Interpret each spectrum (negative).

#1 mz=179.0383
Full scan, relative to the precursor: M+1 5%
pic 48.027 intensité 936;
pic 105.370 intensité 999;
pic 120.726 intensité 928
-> Reads as inorganic or metal-containing ion. A better scan would help confirm this. (p = 0.78). Observed at 12.3 min. CE 77.

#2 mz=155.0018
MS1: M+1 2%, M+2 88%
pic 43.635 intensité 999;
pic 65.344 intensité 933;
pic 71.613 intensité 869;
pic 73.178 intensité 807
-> Best ion formula, uncertain: C3H7O5S-. A better scan would help confirm this. Much of the strong signal is not assigned to this ion. Observed at 12.4 min. CE 77.

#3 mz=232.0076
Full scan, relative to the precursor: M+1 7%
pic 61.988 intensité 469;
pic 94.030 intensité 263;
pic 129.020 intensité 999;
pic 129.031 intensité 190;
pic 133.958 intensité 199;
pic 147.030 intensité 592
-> No formula scored well. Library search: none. Observed at 12.3 min. CE 77.

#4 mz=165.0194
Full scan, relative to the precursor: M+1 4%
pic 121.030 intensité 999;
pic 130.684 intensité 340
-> Ion C8H5O4-, likely [M-H]- of C8H6O4; structure open. A better scan would help confirm this. (p = 0.92). Observed at 12.3 min. CE 77.
Annotated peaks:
- 121.030: C7H5O2- (CO2 lost)

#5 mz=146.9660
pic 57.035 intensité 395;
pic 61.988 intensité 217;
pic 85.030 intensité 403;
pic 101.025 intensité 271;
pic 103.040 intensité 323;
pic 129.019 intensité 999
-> No formula scored well. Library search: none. The spectrum may be mixed. Observed at 12.4 min. CE 77.

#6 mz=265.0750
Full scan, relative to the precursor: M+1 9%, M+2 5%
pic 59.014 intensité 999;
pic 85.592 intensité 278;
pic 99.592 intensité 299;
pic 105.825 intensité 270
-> Best ion formula, uncertain: C10H17O6S-. A better scan would help confirm this. (p = 0.88). Observed at 12.3 min. CE 77.
Annotated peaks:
- 59.014: C2H3O2-

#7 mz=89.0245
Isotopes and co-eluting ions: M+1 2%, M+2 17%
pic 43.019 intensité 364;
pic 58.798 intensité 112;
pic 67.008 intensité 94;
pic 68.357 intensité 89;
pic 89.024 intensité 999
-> Ion formula C3H5O3-; adduct and structure open. A better scan would help confirm this. (p = 0.98). Observed at 12.3 min. CE 77.
Annotated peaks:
- 89.024: precursor
- 43.019: C2H3O- (CH2O2 lost)

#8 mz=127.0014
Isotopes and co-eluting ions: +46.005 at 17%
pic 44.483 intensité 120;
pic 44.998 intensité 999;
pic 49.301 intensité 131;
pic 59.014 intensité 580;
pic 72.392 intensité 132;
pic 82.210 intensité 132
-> Probably not a sample metabolite as such: salt cluster ion, C3H4O4Na-. (p = 0.97). Observed at 12.3 min. CE 77.

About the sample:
Species: Escherichia coli
Mass spectrometer: Thermo Orbitrap Exploris 240
Strain: clinical isolate
Time: 2 h
Dose: 4x MIC
Material: bacterial cell pellet
Data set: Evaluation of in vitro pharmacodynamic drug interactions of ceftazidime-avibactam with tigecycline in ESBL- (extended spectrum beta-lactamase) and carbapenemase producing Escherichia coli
